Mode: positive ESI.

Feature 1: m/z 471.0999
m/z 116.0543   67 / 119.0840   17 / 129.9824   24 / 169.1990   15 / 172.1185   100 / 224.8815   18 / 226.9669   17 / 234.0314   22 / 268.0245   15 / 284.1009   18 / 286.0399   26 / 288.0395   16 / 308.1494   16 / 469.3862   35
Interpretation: Losses from the precursor: C8H13NO5 to 268.0245. No formula scored well. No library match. RT = 501 s

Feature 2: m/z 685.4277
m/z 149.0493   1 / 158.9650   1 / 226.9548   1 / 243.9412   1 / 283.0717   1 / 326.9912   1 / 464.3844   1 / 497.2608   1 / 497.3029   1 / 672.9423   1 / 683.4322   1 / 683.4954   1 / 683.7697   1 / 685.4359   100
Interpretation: Best ion formula, uncertain: C42H63NaO4P+. This ion alone may not settle the call. RT = 502 s

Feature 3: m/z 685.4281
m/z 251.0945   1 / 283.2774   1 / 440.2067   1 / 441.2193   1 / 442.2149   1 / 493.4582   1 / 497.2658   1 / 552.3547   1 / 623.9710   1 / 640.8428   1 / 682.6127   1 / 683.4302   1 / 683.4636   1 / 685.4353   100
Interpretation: Best ion formula, uncertain: C42H63NaO4P+. This ion alone may not settle the call. RT = 504 s

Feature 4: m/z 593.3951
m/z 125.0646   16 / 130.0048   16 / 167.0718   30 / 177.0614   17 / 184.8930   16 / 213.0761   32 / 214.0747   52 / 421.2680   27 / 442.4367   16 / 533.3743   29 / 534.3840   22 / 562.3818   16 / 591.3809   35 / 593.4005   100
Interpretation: Best ion formula, uncertain: C32H58NaO8+. This scan alone may not settle the call. RT = 504 s

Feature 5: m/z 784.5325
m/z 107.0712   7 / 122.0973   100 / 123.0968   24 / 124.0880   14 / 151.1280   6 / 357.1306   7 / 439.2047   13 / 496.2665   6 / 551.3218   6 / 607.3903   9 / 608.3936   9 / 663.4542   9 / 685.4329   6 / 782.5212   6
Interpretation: Fragments with one fitting formula: 122.0973 C8H12N+. No formula scored well. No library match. RT = 505 s

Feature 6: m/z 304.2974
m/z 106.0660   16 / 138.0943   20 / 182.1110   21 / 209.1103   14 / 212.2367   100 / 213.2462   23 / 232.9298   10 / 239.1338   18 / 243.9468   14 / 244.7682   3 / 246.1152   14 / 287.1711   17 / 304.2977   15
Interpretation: [M]+ of C21H38N; a weak lead is Benzododecinium, CCCCCCCCCCCC[N+](C)(C)Cc1ccccc1 or something close to it. Estimated probability 0.55. RT = 505 s.
Ranked candidates for C21H38N [M]+: Benzododecinium, CCCCCCCCCCCC[N+](C)(C)Cc1ccccc1, p=0.33; none of these, p=0.67
Annotated peaks: 106.0660 = C7H8N+; 212.2367 = C14H30N+ (C7H8 lost); 304.2977 = C21H38N+ precursor

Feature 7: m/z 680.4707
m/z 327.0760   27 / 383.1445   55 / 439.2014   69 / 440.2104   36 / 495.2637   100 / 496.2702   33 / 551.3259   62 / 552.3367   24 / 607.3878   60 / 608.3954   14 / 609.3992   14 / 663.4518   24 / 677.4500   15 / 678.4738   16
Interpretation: Likely Tris(2,4-di-tert-butylphenyl)phosphate, CC(C)(C)c1ccc(OP(=O)(Oc2ccc(C(C)(C)C)cc2C(C)(C)C)Oc2ccc(C(C)(C)C)cc2C(C)(C)C)c(C(C)(C)C)c1 (C42H63O4P, [M+NH4]+). Estimated probability 0.81. RT = 508 s.
Ranked candidates for C42H63O4P [M+NH4]+: Tris(2,4-di-tert-butylphenyl)phosphate, CC(C)(C)c1ccc(OP(=O)(Oc2ccc(C(C)(C)C)cc2C(C)(C)C)Oc2ccc(C(C)(C)C)cc2C(C)(C)C)c(C(C)(C)C)c1, p=0.81; none of these, p=0.19
Annotated peaks: 327.0760 = C18H16O4P+; 383.1445 = C22H24O4P+; 439.2014 = C26H32O4P+; 495.2637 = C30H40O4P+; 551.3259 = C34H48O4P+; 607.3878 = C38H56O4P+ (C4H11N lost); 663.4518 = C42H64O4P+ (NH3 lost)

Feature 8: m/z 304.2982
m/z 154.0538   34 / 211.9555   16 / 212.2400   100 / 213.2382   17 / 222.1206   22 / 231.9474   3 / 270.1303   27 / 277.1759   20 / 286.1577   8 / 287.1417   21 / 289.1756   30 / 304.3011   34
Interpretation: [M]+ of C21H38N; a weak lead is Benzododecinium, CCCCCCCCCCCC[N+](C)(C)Cc1ccccc1 or something close to it. Some main peaks are unassigned, so the spectrum may be mixed. RT = 508 s

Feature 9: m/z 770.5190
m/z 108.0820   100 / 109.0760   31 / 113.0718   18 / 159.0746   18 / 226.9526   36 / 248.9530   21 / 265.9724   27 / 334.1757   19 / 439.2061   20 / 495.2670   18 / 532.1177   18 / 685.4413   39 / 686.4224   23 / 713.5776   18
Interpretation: Fragments with one fitting formula: 113.0718 C5H9N2O+, 108.0820 C7H10N+. No formula scored well. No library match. RT = 509 s

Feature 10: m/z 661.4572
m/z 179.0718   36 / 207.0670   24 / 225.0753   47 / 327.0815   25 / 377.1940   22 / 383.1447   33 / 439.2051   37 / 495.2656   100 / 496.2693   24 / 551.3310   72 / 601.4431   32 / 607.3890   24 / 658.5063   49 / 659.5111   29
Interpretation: Losses from the precursor: C2H4O2 to 601.4431. No formula scored well. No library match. RT = 509 s

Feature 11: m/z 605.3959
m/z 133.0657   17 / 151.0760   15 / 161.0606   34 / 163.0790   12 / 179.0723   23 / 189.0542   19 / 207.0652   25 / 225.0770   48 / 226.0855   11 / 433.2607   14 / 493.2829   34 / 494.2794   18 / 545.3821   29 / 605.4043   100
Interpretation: Best ion formula, uncertain: C33H58NaO8+. Estimated probability 0.67. RT = 511 s.
Annotated peaks: 133.0657 = C9H9O+; 151.0760 = C9H11O2+; 161.0606 = C10H9O2+; 179.0723 = C10H11O3+; 225.0770 = C11H13O5+; 433.2607 = C23H38NaO6+; 493.2829 = C25H42NaO8+; 545.3821 = C31H54NaO6+ (C2H4O2 lost); 605.4043 = C33H58NaO8+ precursor

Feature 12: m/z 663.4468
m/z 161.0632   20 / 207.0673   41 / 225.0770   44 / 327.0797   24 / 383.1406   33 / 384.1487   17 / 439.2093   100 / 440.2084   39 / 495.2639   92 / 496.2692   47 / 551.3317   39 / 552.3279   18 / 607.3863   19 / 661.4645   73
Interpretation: Best ion formula, uncertain: C42H64O4P+. This scan alone may not settle the call. Estimated probability 0.78. RT = 511 s.
Ranked candidates for C42H63O4P [M+H]+: Tris(2,4-di-tert-butylphenyl)phosphate, CC(C)(C)c1ccc(OP(=O)(Oc2ccc(C(C)(C)C)cc2C(C)(C)C)Oc2ccc(C(C)(C)C)cc2C(C)(C)C)c(C(C)(C)C)c1, p=0.14; none of these, p=0.86
Annotated peaks: 383.1406 = C22H24O4P+; 439.2093 = C26H32O4P+; 495.2639 = C30H40O4P+; 551.3317 = C34H48O4P+; 607.3863 = C38H56O4P+ (C4H8 lost)

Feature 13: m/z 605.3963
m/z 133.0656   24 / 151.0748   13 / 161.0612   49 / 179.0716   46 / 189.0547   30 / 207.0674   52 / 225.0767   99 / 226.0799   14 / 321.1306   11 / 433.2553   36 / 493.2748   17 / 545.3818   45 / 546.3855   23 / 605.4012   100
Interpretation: Best ion formula, uncertain: C33H58NaO8+. Estimated probability 0.67. RT = 512 s.
Annotated peaks: 133.0656 = C9H9O+; 161.0612 = C10H9O2+; 179.0716 = C10H11O3+; 207.0674 = C11H11O4+; 225.0767 = C11H13O5+; 433.2553 = C23H38NaO6+; 493.2748 = C25H42NaO8+; 545.3818 = C31H54NaO6+ (C2H4O2 lost); 605.4012 = C33H58NaO8+ precursor

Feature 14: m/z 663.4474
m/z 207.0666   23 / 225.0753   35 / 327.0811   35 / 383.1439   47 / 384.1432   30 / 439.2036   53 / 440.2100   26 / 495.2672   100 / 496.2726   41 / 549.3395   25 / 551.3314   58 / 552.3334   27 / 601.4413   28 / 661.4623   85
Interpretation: Best ion formula, uncertain: C42H64O4P+. Estimated probability 0.57. RT = 512 s.
Ranked candidates for C42H63O4P [M+H]+: Tris(2,4-di-tert-butylphenyl)phosphate, CC(C)(C)c1ccc(OP(=O)(Oc2ccc(C(C)(C)C)cc2C(C)(C)C)Oc2ccc(C(C)(C)C)cc2C(C)(C)C)c(C(C)(C)C)c1, p=0.45; none of these, p=0.55
Annotated peaks: 383.1439 = C22H24O4P+; 439.2036 = C26H32O4P+; 495.2672 = C30H40O4P+; 551.3314 = C34H48O4P+

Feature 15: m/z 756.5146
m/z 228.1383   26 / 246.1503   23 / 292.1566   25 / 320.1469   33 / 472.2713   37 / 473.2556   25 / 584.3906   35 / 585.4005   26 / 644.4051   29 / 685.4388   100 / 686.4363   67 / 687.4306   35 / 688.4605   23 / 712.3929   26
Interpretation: Losses from the precursor: C5H8 to 688.4605. Ranked ion formulas (unconfirmed): C41H75NO9P+, score 0.32. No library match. RT = 512 s

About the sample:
Instrument: maXis
Material: natural product library compound MLS001162685
Run type: standard
Method: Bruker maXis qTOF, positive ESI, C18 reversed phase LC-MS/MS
Title: NIH Natural Products Library
